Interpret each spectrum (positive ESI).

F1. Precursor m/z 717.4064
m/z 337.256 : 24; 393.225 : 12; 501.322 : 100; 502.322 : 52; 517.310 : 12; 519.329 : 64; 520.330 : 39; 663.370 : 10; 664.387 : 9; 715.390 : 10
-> Neutral losses: 3 H2O to 663.370. Tentative formulas, best first: C43H57O9+ (89% of fragment height). RT = 882 s

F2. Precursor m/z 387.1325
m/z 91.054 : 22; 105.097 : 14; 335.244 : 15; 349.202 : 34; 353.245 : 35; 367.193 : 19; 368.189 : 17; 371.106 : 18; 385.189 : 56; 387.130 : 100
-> Fragments with one fitting formula: 91.054 C7H7+. Often a marker: 91.054 (benzyl or tropylium); isomers are possible. RT = 896 s

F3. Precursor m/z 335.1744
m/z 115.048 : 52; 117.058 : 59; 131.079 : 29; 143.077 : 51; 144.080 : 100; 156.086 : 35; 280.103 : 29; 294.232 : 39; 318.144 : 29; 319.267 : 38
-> Neutral losses: NH3 to 318.144. Fragments with one fitting formula: 115.048 C4H7N2O2+. RT = 931 s

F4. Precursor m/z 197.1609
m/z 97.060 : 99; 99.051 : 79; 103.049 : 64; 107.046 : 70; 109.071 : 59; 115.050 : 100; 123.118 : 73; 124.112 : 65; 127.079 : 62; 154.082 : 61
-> Not annotated. RT = 970 s

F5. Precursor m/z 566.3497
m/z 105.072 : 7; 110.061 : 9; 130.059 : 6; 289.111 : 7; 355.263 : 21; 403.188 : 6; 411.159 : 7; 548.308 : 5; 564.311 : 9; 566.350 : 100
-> Fragments with one fitting formula: 110.061 C6H8NO+. RT = 914 s

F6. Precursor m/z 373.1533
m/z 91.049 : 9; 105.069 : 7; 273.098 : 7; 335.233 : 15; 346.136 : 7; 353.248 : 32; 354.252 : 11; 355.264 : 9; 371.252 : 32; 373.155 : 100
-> Fragments with one fitting formula: 105.069 C8H9+. RT = 911 s

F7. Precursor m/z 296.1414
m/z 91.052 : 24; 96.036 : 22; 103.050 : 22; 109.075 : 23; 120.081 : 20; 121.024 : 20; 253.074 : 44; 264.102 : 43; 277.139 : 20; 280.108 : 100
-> Tentative composition C17H18N3O2+. Much of the strong signal is not assigned to this ion. RT = 881 s

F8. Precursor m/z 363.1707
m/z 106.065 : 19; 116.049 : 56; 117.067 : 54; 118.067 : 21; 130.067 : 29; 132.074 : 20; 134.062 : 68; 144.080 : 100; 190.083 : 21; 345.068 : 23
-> Fragments with one fitting formula: 144.080 C10H10N+, 116.049 C8H6N+, 106.065 C7H8N+. Tentative formulas, best first: C14H27N4O5S+ (79% of fragment height). RT = 911 s

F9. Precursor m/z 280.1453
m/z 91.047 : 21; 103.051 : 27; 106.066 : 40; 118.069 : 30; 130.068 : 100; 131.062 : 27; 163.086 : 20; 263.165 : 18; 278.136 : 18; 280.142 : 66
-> Tentative composition C17H18N3O+. Much of the strong signal is not assigned to this ion. RT = 914 s

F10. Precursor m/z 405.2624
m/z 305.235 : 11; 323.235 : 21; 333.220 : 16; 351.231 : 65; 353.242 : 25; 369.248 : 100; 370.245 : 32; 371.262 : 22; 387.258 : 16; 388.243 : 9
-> Composition C24H37O5+; not identified further. This scan alone may not settle the call. Much of the strong signal is not assigned to this ion. RT = 917 s

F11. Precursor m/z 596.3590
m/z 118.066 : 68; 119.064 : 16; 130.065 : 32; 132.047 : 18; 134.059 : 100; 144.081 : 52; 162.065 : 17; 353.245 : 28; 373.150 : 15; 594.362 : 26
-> Fragments with one fitting formula: 144.081 C10H10N+, 130.065 C9H8N+, 118.066 C8H8N+. Often a marker: 130.065 (indole methylene); isomers are possible. RT = 908 s

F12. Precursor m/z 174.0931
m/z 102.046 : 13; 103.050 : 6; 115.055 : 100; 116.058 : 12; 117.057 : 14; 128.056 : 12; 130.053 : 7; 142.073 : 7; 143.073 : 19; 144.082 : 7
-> Tentative composition C11H12NO+. RT = 910 s

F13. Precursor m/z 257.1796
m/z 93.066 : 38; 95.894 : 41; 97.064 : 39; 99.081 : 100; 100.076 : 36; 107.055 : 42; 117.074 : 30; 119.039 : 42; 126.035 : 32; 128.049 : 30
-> No annotation. RT = 971 s

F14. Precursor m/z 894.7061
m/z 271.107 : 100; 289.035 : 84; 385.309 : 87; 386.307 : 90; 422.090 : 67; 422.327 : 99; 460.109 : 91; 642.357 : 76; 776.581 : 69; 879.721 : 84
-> Tentative composition C52H96NO10+. This ion alone may not settle the call. RT = 960 s

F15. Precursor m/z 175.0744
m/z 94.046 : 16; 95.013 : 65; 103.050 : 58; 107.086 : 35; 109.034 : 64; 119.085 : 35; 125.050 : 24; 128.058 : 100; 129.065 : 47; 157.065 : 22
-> Fragments with one fitting formula: 119.085 C9H11+, 107.086 C8H11+, 95.013 C5H3O2+. RT = 881 s

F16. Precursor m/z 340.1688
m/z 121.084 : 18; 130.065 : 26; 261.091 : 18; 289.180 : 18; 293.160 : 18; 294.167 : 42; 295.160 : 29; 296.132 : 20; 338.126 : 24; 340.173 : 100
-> Fragments with one fitting formula: 130.065 C9H8N+, 121.084 C5H13O3+. Often a marker: 130.065 (indole methylene); isomers are possible. RT = 929 s

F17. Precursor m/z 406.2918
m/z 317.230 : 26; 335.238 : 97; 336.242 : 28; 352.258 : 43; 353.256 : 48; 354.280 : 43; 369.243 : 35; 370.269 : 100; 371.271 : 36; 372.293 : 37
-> Neutral losses: 2 H2O to 370.269, 3 H2O to 352.258. RT = 856 s

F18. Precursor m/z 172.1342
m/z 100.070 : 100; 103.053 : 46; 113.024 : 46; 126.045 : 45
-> Composition C9H18NO2+; not identified further. Much of the strong signal is not assigned to this ion. RT = 966 s

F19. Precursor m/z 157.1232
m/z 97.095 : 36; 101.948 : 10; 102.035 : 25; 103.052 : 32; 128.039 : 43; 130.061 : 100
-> C9H17O2+; most likely C9H16O2 as [M+H]+. No structure assigned. Much of the strong signal is not assigned to this ion. RT = 929 s

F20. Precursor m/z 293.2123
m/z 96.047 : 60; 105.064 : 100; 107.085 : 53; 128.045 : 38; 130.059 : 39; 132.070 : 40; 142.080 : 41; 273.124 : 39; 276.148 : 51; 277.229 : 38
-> Fragments with one fitting formula: 107.085 C8H11+. RT = 933 s

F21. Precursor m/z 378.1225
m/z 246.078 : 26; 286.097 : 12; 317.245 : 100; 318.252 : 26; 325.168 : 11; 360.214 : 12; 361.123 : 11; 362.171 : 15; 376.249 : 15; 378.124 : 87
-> Neutral losses: C5H8O4 to 246.078. RT = 928 s

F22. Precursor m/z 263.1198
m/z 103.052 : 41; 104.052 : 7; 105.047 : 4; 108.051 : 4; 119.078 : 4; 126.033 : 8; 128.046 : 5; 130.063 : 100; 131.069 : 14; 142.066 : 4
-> C17H15N2O+; most likely C17H14N2O as [M+H]+. No structure assigned. Much of the strong signal is not assigned to this ion. RT = 915 s

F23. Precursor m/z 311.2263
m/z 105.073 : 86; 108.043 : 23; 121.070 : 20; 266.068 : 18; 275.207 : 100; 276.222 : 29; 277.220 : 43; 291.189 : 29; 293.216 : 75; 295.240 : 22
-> Unassigned. RT = 932 s

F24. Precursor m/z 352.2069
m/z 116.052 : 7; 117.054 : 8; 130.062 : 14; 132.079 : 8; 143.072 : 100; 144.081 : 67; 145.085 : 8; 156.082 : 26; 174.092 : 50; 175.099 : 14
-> Fragments with one fitting formula: 144.081 C10H10N+, 117.054 C5H9O3+. RT = 931 s

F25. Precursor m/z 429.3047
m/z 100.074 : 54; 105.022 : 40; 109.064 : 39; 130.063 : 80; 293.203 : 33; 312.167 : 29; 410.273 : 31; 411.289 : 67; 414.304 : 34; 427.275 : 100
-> Neutral losses: H2O to 411.289. RT = 932 s

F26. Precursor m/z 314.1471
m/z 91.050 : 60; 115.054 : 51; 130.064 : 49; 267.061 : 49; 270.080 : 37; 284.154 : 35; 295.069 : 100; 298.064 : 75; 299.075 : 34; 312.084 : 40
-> Fragments with one fitting formula: 115.054 C9H7+. RT = 874 s

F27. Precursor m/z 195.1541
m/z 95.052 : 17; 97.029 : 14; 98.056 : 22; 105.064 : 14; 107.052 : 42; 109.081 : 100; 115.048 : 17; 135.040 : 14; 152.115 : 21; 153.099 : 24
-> Unassigned. RT = 913 s

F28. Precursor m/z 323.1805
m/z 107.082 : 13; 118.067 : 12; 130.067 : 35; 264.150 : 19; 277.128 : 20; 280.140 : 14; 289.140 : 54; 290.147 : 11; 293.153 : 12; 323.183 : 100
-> Unassigned. RT = 935 s

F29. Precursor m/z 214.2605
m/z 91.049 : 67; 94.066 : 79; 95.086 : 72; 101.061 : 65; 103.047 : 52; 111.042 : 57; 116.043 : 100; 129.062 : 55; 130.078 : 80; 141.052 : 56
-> Unassigned. RT = 961 s

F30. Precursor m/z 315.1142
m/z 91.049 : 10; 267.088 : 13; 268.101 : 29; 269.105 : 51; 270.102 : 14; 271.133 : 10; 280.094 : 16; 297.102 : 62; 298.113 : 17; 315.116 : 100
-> Neutral losses: H2O to 297.102, CH2O2 to 269.105. Tentative formulas, best first: C17H16FN2O3+ (56% of fragment height). Top candidate: [M+H]+ of C17H15FN2O3. Under C17H16FN2O3+: peaks explained: 297.102 C17H14FN2O2+, 280.094 C17H14NO3+, 269.105 C16H14FN2O+, 91.049 C2H7N2O2+. RT = 977 s

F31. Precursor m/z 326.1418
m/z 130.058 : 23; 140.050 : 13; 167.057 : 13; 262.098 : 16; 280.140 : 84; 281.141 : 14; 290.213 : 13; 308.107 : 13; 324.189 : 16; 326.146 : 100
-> Unassigned. RT = 919 s

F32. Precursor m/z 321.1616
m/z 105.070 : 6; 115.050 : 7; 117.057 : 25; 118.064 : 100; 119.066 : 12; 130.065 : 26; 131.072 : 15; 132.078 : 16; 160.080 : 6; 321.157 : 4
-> C20H21N2O2+; most likely C20H20N2O2 as [M+H]+. No structure assigned. Estimated probability 0.75. RT = 855 s.
Annotated peaks: 105.070 C8H9+; 115.050 C4H7N2O2+; 118.064 C8H8N+; 130.065 C9H8N+ loss of C11H13NO2; 321.157 C20H21N2O2+ precursor

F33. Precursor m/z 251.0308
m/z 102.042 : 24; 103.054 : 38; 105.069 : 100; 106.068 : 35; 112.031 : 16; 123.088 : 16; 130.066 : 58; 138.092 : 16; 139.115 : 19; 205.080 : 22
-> Unassigned. RT = 954 s

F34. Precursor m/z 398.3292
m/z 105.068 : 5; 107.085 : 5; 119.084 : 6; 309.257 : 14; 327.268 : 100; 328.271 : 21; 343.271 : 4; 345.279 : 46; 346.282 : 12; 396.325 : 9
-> Tentative composition C23H44NO4+. Estimated probability 0.67. RT = 923 s.
Annotated peaks: 107.085 C8H11+; 119.084 C9H11+; 309.257 C23H33+ loss of H11NO4; 327.268 C23H35O+ loss of H9NO3; 345.279 C23H37O2+ loss of 2 H2O + NH3

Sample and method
Source: Bacteria (unidentified marine isolate)
Acquired on: micrOTOF-Q II
Preparation in this study: Cultures in A1 liquid medium extracted with ethyl acetate; reverse phase C18 LC-MS on micrOTOF-Q II, electrospray positive mode.
Sample metadata: method: C18 reverse phase, ESI positive, micrOTOF-Q II; extract: ethyl acetate; medium: A1 liquid medium; insecticidal activity class: C; material: bacterial culture extract
Dataset: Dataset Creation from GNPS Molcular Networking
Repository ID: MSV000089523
